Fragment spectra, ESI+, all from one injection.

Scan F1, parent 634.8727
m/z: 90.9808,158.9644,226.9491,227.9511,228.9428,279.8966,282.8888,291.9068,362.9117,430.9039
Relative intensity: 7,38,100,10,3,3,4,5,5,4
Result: Likely inorganic or metal-containing ion. Estimated probability 0.80. It comes off at 798 s.

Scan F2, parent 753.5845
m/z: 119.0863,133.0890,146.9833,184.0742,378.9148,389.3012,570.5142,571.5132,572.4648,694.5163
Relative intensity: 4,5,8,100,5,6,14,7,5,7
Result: Ion C43H82N2O6P+, likely [M+H]+ of C43H81N2O6P; structure open. Class: Sphingolipids. Estimated probability 0.76. It comes off at 793 s.
Peaks: 694.5163 = C40H73NO6P+; 184.0742 = C5H15NO4P+; 146.9833 = C4H4O4P+; 119.0863 = C9H11+

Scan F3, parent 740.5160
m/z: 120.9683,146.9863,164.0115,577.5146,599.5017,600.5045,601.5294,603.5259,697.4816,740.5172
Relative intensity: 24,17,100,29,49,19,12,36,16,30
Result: Ion C39H76NNaO8P+, likely [M+Na]+ of C39H76NO8P; structure open. Class: Glycerophospholipids. Estimated probability 0.84. It comes off at 790 s.
Peaks: 740.5172 = precursor; 697.4816 = C37H71NaO8P+; 599.5017 = C37H68NaO4+; 120.9683 = C2H2O4P+

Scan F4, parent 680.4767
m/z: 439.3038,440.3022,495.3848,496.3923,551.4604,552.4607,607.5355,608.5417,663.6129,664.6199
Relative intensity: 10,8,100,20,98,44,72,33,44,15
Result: Ion formula probably C42H67NO4P+. This scan alone may not settle the call. It comes off at 722 s.

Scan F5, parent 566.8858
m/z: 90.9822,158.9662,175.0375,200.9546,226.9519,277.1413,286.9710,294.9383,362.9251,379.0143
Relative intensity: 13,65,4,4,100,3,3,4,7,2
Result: Likely inorganic or metal-containing ion. Estimated probability 0.80. It comes off at 797 s.

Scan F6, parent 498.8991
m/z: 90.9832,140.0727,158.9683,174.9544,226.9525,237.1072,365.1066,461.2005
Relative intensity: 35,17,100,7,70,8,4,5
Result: Likely inorganic or metal-containing ion. Estimated probability 0.80. It comes off at 797 s.

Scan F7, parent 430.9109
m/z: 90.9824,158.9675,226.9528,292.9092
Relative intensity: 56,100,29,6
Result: Likely inorganic or metal-containing ion. This scan alone may not settle the call. Estimated probability 0.76. It comes off at 797 s.

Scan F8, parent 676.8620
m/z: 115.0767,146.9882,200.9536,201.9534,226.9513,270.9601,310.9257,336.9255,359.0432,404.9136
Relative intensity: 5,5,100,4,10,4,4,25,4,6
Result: Likely inorganic or metal-containing ion. Estimated probability 0.80. It comes off at 794 s.

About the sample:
Species: Mus musculus
Acquired on: maXis 4G
Run details: material: esophagus; extract: methanol-water (7:3); treatment: taurocholic acid gavage
Data set: Bile acids gavage experiment
Accession: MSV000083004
